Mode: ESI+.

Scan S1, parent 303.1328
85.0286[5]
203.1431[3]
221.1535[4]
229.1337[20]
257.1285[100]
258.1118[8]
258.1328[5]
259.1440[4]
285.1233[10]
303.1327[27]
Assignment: Tentative composition C16H19N2O4+. A better scan would help confirm this. Retention time: 169 s.
Peaks:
  303.1327: C16H19N2O4+ (precursor)
  285.1233: C16H17N2O3+ (H2O lost)
  258.1118: C15H16NO3+ (CH3NO lost)
  257.1285: C15H17N2O2+ (CH2O2 lost)
  229.1337: C14H17N2O+ (C2H2O3 lost)
  85.0286: C4H5O2+

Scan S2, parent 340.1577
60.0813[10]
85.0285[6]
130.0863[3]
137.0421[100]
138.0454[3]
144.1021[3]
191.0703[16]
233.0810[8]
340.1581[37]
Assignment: Ion C17H26NO4S+, likely [M]+ of C17H26NO4S; structure open. Retention time: 170 s.
Structure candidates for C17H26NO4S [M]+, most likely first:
  16% CSC(CC(=O)OC(CC(=O)O)C[N+](C)(C)C)c1ccccc1 (in silico)
  84% not listed
Peaks:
  340.1581: C17H26NO4S+ (precursor)
  233.0810: C13H13O4+ (C4H13NS lost)
  191.0703: C11H11O3+ (C6H15NOS lost)
  137.0421: C8H9S+
  85.0285: C4H5O2+
  60.0813: C3H10N+

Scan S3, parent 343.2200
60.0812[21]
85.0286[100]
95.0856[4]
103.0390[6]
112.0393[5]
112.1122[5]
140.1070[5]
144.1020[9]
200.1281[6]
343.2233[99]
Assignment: Ion C17H31N2O5+, likely [M+H]+ of C17H30N2O5; structure open. Retention time: 168 s.
Peaks:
  343.2233: C17H31N2O5+ (precursor)
  200.1281: C10H18NO3+ (C7H13NO2 lost)
  144.1020: C7H14NO2+ (C10H17NO3 lost)
  140.1070: C8H14NO+
  112.1122: C7H14N+
  112.0393: C5H6NO2+
  103.0390: C4H7O3+
  95.0856: C7H11+
  85.0286: C4H5O2+
  60.0812: C3H10N+

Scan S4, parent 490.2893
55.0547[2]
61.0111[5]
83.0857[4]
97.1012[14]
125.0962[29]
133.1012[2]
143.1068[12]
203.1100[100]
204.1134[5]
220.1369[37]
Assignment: Tentative composition C24H41N3NaO6+. Another ion of the same compound would help confirm this. Retention time: 168 s.

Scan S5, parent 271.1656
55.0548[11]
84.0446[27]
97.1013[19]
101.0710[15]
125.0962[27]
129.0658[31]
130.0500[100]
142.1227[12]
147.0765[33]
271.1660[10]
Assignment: Ion C13H23N2O4+, likely [M+H]+ of C13H22N2O4; structure open. Likely class: Carboxylic acids and derivatives. Retention time: 171 s.
Peaks:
  271.1660: C13H23N2O4+ (precursor)
  147.0765: C5H11N2O3+ (C8H12O lost)
  142.1227: C8H16NO+ (C5H7NO3 lost)
  130.0500: C5H8NO3+ (C8H15NO lost)
  129.0658: C5H9N2O2+ (C8H14O2 lost)
  125.0962: C8H13O+ (C5H10N2O3 lost)
  101.0710: C4H9N2O+ (C9H14O3 lost)
  97.1013: C7H13+ (C6H10N2O4 lost)
  84.0446: C4H6NO+ (C9H17NO3 lost)
  55.0548: C4H7+

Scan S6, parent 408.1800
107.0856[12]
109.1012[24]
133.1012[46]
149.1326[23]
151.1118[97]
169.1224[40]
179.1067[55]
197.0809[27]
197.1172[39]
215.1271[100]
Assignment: Candidate ion formulas, none certain: C24H26NO5+ (95% of fragment height). Top candidate: [M+H]+ of C24H25NO5. If C24H26NO5+: fragments: 215.1271 C11H19O4+, 197.1172 C11H17O3+, 197.0809 C10H13O4+, 179.1067 C11H15O2+, 169.1224 C10H17O2+, 151.1118 C10H15O+, 149.1326 C11H17+, 133.1012 C10H13+, 109.1012 C8H13+, 107.0856 C8H11+. Retention time: 167 s.

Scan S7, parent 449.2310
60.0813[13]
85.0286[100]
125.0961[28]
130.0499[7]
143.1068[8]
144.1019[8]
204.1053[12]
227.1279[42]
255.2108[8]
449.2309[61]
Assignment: Ion C20H37N2O7S+, likely [M+H]+ of C20H36N2O7S; structure open. Retention time: 169 s.
Structure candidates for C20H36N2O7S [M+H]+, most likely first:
  11% CCCCCC(CC(=O)OC(CC(=O)[O-])C[N+](C)(C)C)SCC(NC(C)=O)C(=O)O (in silico)
  89% not listed
Peaks:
  449.2309: C20H37N2O7S+ (precursor)
  255.2108: C19H27+ (CH10N2O7S lost)
  227.1279: C12H19O4+
  204.1053: C9H18NO2S+
  144.1019: C7H14NO2+
  143.1068: C8H15O2+
  130.0499: C5H8NO3+
  125.0961: C8H13O+
  85.0286: C4H5O2+
  60.0813: C3H10N+

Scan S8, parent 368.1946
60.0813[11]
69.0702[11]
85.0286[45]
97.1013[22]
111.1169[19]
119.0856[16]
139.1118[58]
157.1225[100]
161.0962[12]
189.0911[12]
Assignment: Fragments with one fitting formula: 157.1225 C9H17O2+, 119.0856 C9H11+, 111.1169 C8H15+, 97.1013 C7H13+, 85.0286 C4H5O2+, 69.0702 C5H9+, 60.0813 C3H10N+. Retention time: 168 s.

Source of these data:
Organism or sample type: Homo sapiens
Instrument: Q Exactive
Study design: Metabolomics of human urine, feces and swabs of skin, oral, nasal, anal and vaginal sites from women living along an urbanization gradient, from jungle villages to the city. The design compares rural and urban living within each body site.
Method: C18 positive ESI, Q Exactive
Clinical group: healthy
Extract: methanol
Material: urine
Study: Amerindians UrbanizationGradient
Accession: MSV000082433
